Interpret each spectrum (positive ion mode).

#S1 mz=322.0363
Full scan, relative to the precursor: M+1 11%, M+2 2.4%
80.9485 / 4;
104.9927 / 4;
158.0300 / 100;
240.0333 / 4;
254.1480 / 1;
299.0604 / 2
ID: Formula candidates: C9H14N3O6P2+ 0.08. Retention 21 s.

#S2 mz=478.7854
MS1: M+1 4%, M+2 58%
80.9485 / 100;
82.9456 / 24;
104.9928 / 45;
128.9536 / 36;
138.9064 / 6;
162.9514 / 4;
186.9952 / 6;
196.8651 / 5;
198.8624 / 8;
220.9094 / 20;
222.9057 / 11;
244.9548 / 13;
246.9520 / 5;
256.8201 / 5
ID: Reads as inorganic or metal-containing ion. Retention 18 s.

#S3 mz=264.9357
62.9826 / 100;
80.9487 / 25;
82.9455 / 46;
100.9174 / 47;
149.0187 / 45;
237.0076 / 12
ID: Reads as inorganic or metal-containing ion. The spectrum may be mixed. Retention 19 s.

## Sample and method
Organism: Homo sapiens
Mass spectrometer: Thermo Scientific Q Exactive Orbitrap
Study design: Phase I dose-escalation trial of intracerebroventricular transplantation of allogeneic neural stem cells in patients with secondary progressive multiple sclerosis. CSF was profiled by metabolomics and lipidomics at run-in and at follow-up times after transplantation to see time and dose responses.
Method: lipidomics positive mode
Treatment: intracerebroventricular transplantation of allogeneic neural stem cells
Material: cerebrospinal fluid
Time: 6 months after transplantation
Clinical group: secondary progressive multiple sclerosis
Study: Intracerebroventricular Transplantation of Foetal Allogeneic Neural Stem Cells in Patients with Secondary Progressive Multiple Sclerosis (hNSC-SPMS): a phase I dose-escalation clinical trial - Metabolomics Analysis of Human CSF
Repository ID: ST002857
